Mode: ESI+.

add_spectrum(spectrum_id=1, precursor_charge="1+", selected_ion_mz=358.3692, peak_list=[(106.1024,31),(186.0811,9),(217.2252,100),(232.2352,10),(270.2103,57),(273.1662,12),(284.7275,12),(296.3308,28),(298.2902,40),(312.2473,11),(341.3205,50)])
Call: Tentative composition C22H48NO2+. Retention time: 27.0 min.

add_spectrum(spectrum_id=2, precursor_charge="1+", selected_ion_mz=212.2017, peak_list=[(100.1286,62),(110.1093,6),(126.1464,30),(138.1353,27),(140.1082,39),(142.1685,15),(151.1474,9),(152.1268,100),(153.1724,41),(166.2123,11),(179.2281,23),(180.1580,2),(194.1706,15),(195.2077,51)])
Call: Tentative composition C13H26NO+. Much of the strong signal is not assigned to this ion. Retention time: 27.0 min.

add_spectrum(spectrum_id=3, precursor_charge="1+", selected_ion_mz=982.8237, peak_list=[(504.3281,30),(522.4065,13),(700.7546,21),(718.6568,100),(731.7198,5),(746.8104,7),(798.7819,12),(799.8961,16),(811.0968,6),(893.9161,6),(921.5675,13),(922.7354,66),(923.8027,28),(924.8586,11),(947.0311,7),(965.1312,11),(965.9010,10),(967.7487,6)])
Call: Tentative composition C58H113NO8P+. Another ion of the same compound would help confirm this. Retention time: 27.1 min.

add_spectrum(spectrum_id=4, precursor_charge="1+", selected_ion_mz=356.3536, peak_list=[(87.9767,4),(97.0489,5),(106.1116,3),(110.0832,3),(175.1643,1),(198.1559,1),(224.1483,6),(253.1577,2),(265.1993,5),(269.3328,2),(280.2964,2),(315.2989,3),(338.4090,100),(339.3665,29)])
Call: The ion is C22H46NO2+. This scan alone may not settle the call. Much of the strong signal is not assigned to this ion. Retention time: 27.1 min.

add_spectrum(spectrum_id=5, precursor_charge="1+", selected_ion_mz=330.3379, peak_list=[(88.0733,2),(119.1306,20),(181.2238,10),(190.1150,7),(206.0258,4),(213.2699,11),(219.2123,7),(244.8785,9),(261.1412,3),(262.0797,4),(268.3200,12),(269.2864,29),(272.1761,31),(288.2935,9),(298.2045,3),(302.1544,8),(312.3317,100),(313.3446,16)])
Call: Tentative composition C20H44NO2+. Retention time: 27.2 min.

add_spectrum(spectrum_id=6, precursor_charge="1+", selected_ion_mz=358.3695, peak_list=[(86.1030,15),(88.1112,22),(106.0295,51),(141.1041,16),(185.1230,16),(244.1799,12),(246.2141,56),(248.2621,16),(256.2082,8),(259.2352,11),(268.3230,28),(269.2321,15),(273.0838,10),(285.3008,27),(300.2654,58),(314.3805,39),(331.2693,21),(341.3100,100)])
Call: Mass differences fit CO2 to 314.3805. Tentative composition C22H48NO2+. Retention time: 27.2 min.

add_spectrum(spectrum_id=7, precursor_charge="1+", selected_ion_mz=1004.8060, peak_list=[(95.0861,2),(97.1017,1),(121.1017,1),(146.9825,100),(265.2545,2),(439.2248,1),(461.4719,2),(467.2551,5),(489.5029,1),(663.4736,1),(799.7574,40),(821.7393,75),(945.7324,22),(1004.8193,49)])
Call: Mass differences fit C3H9N to 945.7324. Peaks explained: 945.7324 C55H103NaO8P+, 146.9825 C2H5NaO4P+. Likely formula C58H112NO8P ([M+Na]+, ion C58H112NNaO8P+). Likely class: Glycerophospholipids. Estimated probability 0.96. Retention time: 27.2 min.

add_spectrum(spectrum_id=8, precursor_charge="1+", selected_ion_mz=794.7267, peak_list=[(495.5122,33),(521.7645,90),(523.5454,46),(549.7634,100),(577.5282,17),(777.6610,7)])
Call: Tentative composition C49H96NO6+. Much of the strong signal is not assigned to this ion. Retention time: 27.3 min.

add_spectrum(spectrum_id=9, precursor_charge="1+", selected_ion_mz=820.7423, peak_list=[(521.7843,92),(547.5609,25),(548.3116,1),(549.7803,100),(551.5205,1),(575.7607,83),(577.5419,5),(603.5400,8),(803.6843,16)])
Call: The ion is C51H98NO6+. This scan alone may not settle the call. Much of the strong signal is not assigned to this ion. Retention time: 27.3 min.

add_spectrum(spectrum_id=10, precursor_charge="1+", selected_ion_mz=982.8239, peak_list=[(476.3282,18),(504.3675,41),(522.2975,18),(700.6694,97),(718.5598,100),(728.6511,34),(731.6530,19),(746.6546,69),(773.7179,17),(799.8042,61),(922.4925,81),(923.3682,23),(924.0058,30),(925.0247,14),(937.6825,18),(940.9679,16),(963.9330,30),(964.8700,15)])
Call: The ion is C58H113NO8P+. Another ion of the same compound would help confirm this. Retention time: 27.3 min.

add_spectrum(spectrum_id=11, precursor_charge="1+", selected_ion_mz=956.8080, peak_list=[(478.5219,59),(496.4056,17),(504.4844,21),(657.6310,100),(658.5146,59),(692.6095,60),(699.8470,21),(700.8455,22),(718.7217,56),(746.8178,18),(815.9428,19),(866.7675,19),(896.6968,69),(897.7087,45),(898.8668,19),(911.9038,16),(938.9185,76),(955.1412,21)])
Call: Tentative composition C63H106NO5+. Another ion of the same compound would help confirm this. Retention time: 27.3 min.

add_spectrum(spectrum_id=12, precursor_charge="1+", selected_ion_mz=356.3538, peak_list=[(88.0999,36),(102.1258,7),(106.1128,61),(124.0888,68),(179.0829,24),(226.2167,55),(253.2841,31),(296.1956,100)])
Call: Tentative composition C22H46NO2+. Much of the strong signal is not assigned to this ion. Retention time: 27.3 min.

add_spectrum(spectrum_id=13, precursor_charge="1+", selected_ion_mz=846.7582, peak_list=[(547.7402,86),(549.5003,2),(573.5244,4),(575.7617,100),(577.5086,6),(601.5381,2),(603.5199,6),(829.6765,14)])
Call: Tentative composition C53H100NO6+. This scan alone may not settle the call. Much of the strong signal is not assigned to this ion. Retention time: 27.3 min.

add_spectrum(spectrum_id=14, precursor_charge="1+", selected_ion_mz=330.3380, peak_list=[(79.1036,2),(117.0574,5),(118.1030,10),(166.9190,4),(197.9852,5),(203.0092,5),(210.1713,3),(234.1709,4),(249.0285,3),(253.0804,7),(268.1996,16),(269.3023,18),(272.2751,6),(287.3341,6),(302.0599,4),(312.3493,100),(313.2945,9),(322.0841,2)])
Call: Tentative composition C20H44NO2+. Much of the strong signal is not assigned to this ion. Retention time: 27.3 min.

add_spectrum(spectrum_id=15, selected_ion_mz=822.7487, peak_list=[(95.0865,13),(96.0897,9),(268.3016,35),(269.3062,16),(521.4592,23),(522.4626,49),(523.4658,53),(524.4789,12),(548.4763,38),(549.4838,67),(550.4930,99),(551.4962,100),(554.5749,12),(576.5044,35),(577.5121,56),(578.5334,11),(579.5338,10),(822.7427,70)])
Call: Tentative composition C51H98NO6+. The selected precursor is its M+2 isotope peak. Retention time: 27.4 min.

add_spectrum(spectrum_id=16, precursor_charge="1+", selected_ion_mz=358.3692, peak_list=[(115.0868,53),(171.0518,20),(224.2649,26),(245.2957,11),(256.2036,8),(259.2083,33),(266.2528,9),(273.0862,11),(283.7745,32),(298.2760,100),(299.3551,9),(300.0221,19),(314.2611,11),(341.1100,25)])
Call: Tentative composition C22H48NO2+. Retention time: 27.4 min.

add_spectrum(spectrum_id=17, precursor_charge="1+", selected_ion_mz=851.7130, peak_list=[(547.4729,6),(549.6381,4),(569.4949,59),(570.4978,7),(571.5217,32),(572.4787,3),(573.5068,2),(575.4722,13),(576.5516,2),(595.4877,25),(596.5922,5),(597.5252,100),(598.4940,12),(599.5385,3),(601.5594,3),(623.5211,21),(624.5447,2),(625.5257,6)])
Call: Likely formula C53H96O6 ([M+Na]+, ion C53H96NaO6+). Likely class: Glycerolipids. This scan alone may not settle the call. Estimated probability 0.90. Retention time: 27.4 min.

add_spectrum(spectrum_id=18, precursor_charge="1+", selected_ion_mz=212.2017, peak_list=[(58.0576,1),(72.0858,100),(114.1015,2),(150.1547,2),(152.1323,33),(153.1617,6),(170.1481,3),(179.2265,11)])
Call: Tentative composition C13H26NO+. This scan alone may not settle the call. Much of the strong signal is not assigned to this ion. Retention time: 27.4 min.

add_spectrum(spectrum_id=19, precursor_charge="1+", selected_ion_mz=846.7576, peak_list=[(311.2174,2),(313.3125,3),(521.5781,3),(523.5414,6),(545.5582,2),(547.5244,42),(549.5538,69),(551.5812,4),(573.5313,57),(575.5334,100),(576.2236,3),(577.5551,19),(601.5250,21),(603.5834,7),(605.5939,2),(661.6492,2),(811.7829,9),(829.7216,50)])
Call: Tentative composition C53H100NO6+. This scan alone may not settle the call. Retention time: 27.5 min.

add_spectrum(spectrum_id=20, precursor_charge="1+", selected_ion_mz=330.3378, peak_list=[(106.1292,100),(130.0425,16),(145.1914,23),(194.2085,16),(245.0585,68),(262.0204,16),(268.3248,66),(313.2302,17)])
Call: Tentative composition C20H44NO2+. Much of the strong signal is not assigned to this ion. Retention time: 27.5 min.

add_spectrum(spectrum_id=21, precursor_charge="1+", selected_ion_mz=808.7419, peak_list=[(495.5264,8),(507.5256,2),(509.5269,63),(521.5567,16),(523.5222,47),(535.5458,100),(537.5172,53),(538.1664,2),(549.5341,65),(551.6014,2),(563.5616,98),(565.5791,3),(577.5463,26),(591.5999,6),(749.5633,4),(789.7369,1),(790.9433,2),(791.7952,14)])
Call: Tentative composition C50H98NO6+. Retention time: 27.5 min.

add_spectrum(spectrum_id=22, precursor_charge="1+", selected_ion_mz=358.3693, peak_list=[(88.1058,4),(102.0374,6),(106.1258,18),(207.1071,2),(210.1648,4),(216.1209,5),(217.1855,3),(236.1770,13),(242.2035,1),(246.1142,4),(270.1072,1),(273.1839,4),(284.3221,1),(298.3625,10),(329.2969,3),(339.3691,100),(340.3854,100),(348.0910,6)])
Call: Tentative composition C22H48NO2+. Much of the strong signal is not assigned to this ion. Retention time: 27.5 min.

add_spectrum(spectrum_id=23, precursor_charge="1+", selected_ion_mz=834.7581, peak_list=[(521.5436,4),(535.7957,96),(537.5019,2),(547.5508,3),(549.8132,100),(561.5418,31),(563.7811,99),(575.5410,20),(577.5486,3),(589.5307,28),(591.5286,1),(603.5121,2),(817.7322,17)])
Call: Mass differences fit NH3 to 817.7322. Assigned ions: 817.7322 C52H97O6+, 575.5410 C38H71O3+. Tentative composition C52H100NO6+. Much of the strong signal is not assigned to this ion. Retention time: 27.5 min.

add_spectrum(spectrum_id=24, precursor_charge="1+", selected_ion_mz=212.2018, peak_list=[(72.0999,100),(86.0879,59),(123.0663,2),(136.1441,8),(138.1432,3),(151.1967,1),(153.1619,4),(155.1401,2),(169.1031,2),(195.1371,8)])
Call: Tentative composition C13H26NO+. Much of the strong signal is not assigned to this ion. Retention time: 27.5 min.

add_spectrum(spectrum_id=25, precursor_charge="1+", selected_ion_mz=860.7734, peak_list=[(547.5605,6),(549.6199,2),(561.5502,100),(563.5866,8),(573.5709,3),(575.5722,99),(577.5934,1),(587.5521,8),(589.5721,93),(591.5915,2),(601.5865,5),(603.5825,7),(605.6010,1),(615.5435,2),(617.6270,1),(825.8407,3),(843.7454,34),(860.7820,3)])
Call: Mass differences fit NH3 to 843.7454. The ion is C54H102NO6+. This scan alone may not settle the call. Retention time: 27.6 min.

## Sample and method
Sample origin: Homo sapiens
Acquired on: LTQ Orbitrap Velos
Material: cells
Time: 48 h
Treatment: viral protein M plasmid
Strain: HEK293T
Title: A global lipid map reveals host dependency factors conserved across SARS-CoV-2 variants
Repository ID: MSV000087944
